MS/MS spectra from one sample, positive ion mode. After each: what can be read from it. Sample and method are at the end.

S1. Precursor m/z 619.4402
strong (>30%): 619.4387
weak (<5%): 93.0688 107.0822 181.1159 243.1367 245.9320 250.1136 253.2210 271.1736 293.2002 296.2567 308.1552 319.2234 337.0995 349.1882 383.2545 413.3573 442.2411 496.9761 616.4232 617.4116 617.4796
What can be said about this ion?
Best ion formula, uncertain: C31H64NaO10+. Another ion of the same compound would help confirm this. Eluted at 6.6 min.

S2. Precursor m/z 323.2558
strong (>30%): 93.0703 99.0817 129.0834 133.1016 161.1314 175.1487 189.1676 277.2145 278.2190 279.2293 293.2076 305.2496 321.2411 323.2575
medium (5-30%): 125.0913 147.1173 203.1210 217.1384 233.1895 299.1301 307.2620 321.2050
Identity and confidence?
Best ion formula, uncertain: C20H35O3+. Eluted at 6.6 min.

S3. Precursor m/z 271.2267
strong (>30%): 95.0869 211.2050 [C14H27O+ loss of C2H4O2] 271.2304
medium (5-30%): 81.0690 [C6H9+] 85.0650 [C5H9O+] 111.1205 113.0673 123.1131 137.1326 [C10H17+] 139.1095 191.1767 193.1939 [C14H25+ loss of C2H6O3] 194.1913 212.2110 215.0388 219.2129 223.2040 [C15H27O+ loss of CH4O2] 225.1840 [C14H25O2+ loss of C2H6O] 230.2227 253.2092 255.2195 257.2125 [C15H29O3+ loss of CH2]
Annotation?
Best ion formula, uncertain: C16H31O3+. Confidence 0.89. Eluted at 6.6 min.
Chance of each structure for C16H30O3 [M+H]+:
[(1S)-1-[(2S,5S)-5-butyloxolan-2-yl]hexyl] acetate, CCCCCC(OC(C)=O)C1CCC(CCCC)O1: 0.05
2-methoxypentadec-6-enoic acid, CCCCCCCCC=CCCCC(OC)C(=O)O: 0.04
[(2R,6R)-2,6,10-trimethyl-4-oxoundecyl] acetate, CC(=O)OCC(C)CC(=O)CC(C)CCCC(C)C: 0.03
not listed: 0.88

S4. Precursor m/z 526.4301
strong (>30%): 509.4021 [C27H57O8+ loss of NH3] 526.4305 [C27H60NO8+ (precursor)]
medium (5-30%): 99.0482 133.0873 177.1108 179.1145 236.1466 261.1900 283.1785 312.2878 315.2890 327.2008 [C14H31O8+] 465.3748 [C25H53O7+ loss of C2H7NO] 489.3584 510.4069
weak (<5%): 195.1335 259.1667 [C17H23O2+] 265.1674 319.2701 375.2644 509.3570 511.4045
What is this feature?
Best ion formula, uncertain: C27H60NO8+. Another ion of the same compound would help confirm this. Confidence 0.78. Eluted at 6.7 min.

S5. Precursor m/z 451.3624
strong (>30%): 133.0853 283.1731 [C12H27O7+] 451.3644 [C24H51O7+ (precursor)]
medium (5-30%): 111.1146 113.9623 144.1020 151.0965 [C6H15O4+] 159.1169 [C12H15+] 177.1131 195.1339 221.1381 231.1487 249.1219 257.2466 [C16H33O2+] 258.2613 264.1983 315.3182 385.3102 386.3138 408.2825 417.2194 435.3301 [C23H47O7+ loss of CH4]
Which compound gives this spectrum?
C24H51O7+; most likely C24H50O7 as [M+H]+. No structure assigned. Confidence 0.83. Eluted at 6.7 min.
Chance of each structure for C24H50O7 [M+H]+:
Hexaethylene glycol monododecyl ether, CCCCCCCCCCCCOCCOCCOCCOCCOCCOCCO: 0.38
CCCCCCCC(CCCC)OCCOCCOCCOCCOCCOCCO: 0.05
CCCCCCCOCCOCCOCCOCCOCCOCCOCCCCC: 0.05
CCCCCCCCOCCOCCOCCOCCOCCOCCCCCCO: 0.04
CCCCCCCCOCCOCCOCCOCCOCCOCCOCCCC: 0.04
not listed: 0.44

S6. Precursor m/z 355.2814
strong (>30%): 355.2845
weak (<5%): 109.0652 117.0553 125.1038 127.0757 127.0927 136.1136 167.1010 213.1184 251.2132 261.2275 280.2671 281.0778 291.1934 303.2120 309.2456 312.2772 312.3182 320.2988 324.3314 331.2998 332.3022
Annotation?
Best ion formula, uncertain: C21H39O4+. A better scan would help confirm this. Eluted at 6.7 min.

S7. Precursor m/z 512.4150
strong (>30%): 133.0878 495.3865 [C26H55O8+ loss of NH3] 512.4167 [C26H58NO8+ (precursor)]
medium (5-30%): 85.1058 89.0588 [C4H9O2+] 149.0610 175.1015 177.1165 213.2251 221.1340 221.1940 222.1397 258.2483 261.1480 263.2068 265.1655 [C12H25O6+] 283.1806 327.1962 451.3508 496.3857 [C25H54NO8+ loss of CH4] 509.4084 510.4069
Identity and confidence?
Best ion formula, uncertain: C26H58NO8+. Confidence 0.58. Eluted at 6.7 min.

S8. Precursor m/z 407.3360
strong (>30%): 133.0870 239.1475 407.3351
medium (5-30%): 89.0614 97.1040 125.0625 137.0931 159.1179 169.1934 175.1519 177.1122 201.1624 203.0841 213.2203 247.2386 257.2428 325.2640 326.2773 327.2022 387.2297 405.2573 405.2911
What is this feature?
Likely Laureth-5, CCCCCCCCCCCCOCCOCCOCCOCCOCCO or a close isomer (C22H46O6, [M+H]+). Eluted at 6.7 min.

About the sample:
Sample origin: Homo sapiens
Acquired on: maXis
Preparation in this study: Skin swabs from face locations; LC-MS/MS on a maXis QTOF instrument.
This injection: material: facial skin swab; treatment: Colgate facial cleanser; time: day 1, 4 hours after first use
Study: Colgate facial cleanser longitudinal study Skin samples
Tags: Facial cleanser, skin, temporal
